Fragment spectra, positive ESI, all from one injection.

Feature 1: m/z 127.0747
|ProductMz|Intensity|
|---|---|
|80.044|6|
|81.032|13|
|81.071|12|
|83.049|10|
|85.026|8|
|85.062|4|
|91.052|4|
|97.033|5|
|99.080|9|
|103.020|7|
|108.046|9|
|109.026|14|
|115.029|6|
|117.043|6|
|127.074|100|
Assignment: Losses from the precursor: CO to 99.080, 2 H2O to 91.052, C2H6O to 81.032. Composition C7H11O2+; not identified further. This scan alone may not settle the call. RT = 0.5 min

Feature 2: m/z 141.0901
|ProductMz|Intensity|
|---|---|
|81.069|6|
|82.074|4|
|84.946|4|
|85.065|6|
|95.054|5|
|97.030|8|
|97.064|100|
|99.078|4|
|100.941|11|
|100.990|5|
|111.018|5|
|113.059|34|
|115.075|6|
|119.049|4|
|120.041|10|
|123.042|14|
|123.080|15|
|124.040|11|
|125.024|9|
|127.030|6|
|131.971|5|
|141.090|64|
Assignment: Losses from the precursor: H2O to 123.080, C2H4 to 113.059. Low-mass fragments fit 123.080 C8H11O+, 115.075 C6H11O2+, 85.065 C5H9O+. RT = 0.6 min

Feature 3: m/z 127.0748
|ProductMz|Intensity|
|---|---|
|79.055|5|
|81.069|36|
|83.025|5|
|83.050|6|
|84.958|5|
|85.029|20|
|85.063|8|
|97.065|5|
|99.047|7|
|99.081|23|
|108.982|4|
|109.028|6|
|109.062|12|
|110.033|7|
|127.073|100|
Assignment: Losses from the precursor: CO to 99.081, C3H6 to 85.029, CH2O2 to 81.069. Low-mass fragments fit 99.081 C6H11O+, 85.029 C4H5O2+, 81.069 C6H9+. Formula candidates: C7H11O2+, score 0.89. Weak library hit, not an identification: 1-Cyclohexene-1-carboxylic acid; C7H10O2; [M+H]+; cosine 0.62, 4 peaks. RT = 0.6 min

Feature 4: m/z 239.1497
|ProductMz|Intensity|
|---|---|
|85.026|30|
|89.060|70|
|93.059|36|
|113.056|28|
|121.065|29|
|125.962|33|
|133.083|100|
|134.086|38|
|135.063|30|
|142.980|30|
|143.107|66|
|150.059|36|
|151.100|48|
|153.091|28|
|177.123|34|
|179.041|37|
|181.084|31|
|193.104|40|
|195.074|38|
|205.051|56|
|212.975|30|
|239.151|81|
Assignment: Composition C10H23O6+; not identified further. This scan alone may not settle the call. RT = 0.6 min

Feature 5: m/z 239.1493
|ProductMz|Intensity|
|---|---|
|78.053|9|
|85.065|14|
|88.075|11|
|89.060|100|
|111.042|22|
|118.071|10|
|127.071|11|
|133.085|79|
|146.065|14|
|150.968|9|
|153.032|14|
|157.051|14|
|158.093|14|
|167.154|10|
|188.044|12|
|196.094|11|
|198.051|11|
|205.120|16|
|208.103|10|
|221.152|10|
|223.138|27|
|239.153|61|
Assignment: [M+H]+ of C10H22O6; probably pentaethylene glycol, OCCOCCOCCOCCOCCO or a near isomer. Confidence 0.71. RT = 0.7 min.
Structure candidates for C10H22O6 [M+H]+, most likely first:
pentaethylene glycol, OCCOCCOCCOCCOCCO 43%
none of these 57%

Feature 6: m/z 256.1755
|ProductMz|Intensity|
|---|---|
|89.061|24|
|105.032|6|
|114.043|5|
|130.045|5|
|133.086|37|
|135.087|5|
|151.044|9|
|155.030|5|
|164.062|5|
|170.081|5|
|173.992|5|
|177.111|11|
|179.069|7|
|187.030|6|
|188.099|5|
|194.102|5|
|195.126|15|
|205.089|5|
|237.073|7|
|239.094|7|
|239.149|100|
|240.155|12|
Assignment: Losses from the precursor: NH3 to 239.149. Best ion formula, uncertain: C10H26NO6+. Confidence 0.83. RT = 0.7 min.
Structure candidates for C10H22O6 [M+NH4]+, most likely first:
pentaethylene glycol, OCCOCCOCCOCCOCCO 22%
none of these 78%

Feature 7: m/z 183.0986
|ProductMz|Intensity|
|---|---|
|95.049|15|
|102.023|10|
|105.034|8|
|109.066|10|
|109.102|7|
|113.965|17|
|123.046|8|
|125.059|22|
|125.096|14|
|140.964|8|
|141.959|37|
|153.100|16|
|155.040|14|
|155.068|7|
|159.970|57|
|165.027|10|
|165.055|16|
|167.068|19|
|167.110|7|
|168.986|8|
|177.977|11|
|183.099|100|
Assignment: Reads as inorganic or metal-containing ion. This scan alone may not settle the call. Confidence 0.78. RT = 0.7 min

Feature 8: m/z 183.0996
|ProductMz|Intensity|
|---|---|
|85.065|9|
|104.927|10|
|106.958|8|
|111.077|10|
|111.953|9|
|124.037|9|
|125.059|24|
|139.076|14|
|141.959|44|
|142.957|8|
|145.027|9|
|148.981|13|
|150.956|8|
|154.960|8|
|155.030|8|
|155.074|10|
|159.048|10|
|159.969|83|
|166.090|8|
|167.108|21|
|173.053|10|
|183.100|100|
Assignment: Reads as inorganic or metal-containing ion. This scan alone may not settle the call. Confidence 0.78. RT = 0.7 min

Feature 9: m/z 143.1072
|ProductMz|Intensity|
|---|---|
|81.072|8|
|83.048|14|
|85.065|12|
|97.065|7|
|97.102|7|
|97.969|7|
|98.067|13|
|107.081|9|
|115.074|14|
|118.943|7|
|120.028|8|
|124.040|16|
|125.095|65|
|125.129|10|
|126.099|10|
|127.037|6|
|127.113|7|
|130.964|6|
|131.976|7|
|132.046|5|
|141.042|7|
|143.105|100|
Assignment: Losses from the precursor: CH2O2 to 97.102, C2H6O to 97.065. Best ion formula, uncertain: C8H15O2+. RT = 0.7 min

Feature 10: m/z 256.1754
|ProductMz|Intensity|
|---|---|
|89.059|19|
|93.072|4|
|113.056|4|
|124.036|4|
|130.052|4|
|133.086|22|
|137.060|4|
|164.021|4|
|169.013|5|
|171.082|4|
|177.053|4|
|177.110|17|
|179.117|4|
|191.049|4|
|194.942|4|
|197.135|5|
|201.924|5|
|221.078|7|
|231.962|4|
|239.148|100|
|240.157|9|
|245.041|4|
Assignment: Losses from the precursor: NH3 to 239.148. Best ion formula, uncertain: C10H26NO6+. This scan alone may not settle the call. Confidence 0.81. RT = 0.7 min.
Structure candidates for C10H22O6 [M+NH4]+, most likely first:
pentaethylene glycol, OCCOCCOCCOCCOCCO 16%
none of these 84%

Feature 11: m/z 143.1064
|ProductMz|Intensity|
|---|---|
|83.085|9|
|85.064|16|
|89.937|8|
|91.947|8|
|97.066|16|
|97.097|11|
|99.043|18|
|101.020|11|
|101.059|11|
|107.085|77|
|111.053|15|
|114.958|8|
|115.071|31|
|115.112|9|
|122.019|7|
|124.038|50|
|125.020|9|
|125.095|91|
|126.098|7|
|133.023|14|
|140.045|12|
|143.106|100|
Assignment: Losses from the precursor: H2O to 125.095, CO to 115.112, 2 H2O to 107.085, C3H6 to 101.059. Likely formula C8H14O2 ([M+H]+, ion C8H15O2+). RT = 0.7 min

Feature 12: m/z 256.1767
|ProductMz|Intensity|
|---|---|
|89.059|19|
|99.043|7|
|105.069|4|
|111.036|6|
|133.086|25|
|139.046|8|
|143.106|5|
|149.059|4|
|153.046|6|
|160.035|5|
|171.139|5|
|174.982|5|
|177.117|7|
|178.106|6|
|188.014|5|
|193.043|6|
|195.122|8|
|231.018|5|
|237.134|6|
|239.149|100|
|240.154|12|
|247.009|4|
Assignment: Losses from the precursor: NH3 to 239.149. Best ion formula, uncertain: C11H22N5O2+. Confidence 0.56. RT = 0.7 min

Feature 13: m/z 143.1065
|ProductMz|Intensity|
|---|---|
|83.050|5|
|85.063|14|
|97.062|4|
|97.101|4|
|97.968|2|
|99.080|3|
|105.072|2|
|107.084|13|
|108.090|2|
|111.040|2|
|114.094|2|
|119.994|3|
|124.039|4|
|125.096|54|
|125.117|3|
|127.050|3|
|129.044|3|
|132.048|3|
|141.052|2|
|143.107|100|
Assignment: Losses from the precursor: H2O to 125.096, 2 H2O to 107.084. Likely formula C8H14O2 ([M+H]+, ion C8H15O2+). This scan alone may not settle the call. Confidence 0.71. RT = 0.8 min.
Structure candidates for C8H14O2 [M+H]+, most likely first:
gamma-Octanolactone, CCCCC1CCC(=O)O1 12%
4-butyloxolan-2-one, CCCCC1COC(=O)C1 6%
3,4-diethyloxolan-2-one, CCC1COC(=O)C1CC 6%
none of these 76%

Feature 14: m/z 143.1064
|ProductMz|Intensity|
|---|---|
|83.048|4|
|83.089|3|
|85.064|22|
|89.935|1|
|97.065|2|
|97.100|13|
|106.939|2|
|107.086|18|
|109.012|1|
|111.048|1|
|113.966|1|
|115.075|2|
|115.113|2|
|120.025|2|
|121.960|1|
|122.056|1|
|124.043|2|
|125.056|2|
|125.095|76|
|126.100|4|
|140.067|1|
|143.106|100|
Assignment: Losses from the precursor: H2O to 125.095, CH2O2 to 97.100. Likely formula C8H14O2 ([M+H]+, ion C8H15O2+). This scan alone may not settle the call. Confidence 0.92. RT = 0.8 min.
Structure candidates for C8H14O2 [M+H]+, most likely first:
gamma-Octanolactone, CCCCC1CCC(=O)O1 9%
3,6-Octanedione, CCC(=O)CCC(=O)CC 4%
6-methylheptane-2,5-dione, CC(=O)CCC(=O)C(C)C 3%
3-methylheptane-2,6-dione, CC(=O)CCC(C)C(C)=O 3%
2,5-Octanedione, CCCC(=O)CCC(C)=O 3%
none of these 78%

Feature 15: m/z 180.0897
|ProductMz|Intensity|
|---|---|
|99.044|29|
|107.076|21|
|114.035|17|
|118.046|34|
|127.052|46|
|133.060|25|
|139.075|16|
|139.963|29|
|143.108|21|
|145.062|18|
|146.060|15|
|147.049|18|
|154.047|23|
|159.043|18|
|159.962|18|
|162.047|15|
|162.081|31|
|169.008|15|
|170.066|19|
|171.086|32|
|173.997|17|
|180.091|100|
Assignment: No confident match or formula. RT = 0.8 min

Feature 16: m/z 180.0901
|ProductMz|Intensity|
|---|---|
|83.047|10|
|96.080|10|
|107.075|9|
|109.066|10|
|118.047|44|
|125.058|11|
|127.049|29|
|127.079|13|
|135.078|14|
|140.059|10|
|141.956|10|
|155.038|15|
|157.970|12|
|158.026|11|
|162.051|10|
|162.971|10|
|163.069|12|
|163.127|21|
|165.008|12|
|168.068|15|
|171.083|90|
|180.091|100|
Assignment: Unknown. RT = 0.8 min

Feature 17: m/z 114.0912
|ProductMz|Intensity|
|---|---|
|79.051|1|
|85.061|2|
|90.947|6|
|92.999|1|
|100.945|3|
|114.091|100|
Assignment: Composition C6H12NO+; not identified further. RT = 0.9 min

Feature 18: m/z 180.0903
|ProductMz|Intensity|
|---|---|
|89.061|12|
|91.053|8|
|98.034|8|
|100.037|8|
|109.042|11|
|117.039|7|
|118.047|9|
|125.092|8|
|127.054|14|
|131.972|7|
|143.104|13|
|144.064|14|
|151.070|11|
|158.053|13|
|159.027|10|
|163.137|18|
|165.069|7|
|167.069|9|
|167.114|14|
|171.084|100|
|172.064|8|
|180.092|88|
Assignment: Not annotated. RT = 0.9 min

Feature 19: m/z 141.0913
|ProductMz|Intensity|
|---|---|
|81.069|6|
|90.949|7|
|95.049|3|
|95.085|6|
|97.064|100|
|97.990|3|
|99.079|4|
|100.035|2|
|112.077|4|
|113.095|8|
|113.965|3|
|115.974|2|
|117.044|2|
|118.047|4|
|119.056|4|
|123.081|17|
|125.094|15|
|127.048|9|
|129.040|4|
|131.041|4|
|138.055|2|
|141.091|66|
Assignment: Losses from the precursor: H2O to 123.081. Composition C8H13O2+; not identified further. This scan alone may not settle the call. Confidence 0.97. RT = 1.0 min

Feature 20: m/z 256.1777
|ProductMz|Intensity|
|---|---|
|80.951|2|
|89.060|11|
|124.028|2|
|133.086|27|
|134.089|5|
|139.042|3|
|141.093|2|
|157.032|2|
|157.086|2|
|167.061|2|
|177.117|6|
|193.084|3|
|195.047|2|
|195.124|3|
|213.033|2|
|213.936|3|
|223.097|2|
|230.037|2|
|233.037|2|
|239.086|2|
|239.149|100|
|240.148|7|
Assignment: No annotation. RT = 1.0 min

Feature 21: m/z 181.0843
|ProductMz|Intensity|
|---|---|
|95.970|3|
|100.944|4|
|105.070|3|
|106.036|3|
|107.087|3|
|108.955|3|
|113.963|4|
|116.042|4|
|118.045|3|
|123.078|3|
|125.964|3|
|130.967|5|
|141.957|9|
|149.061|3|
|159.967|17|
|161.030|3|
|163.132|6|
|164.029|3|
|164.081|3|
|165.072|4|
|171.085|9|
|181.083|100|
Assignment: Best ion formula, uncertain: C8H14NaO3+. This scan alone may not settle the call. RT = 1.0 min

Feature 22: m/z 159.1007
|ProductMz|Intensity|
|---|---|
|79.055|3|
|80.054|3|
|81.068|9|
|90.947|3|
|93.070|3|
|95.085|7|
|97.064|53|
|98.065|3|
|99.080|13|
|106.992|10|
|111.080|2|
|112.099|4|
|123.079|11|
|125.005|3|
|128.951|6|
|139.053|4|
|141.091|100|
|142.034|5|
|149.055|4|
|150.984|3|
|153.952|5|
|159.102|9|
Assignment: Losses from the precursor: H2O to 141.091, 2 H2O to 123.079, C2H4O2 to 99.080. Likely formula C8H14O3 ([M+H]+, ion C8H15O3+). This scan alone may not settle the call. Confidence 0.83. RT = 1.0 min
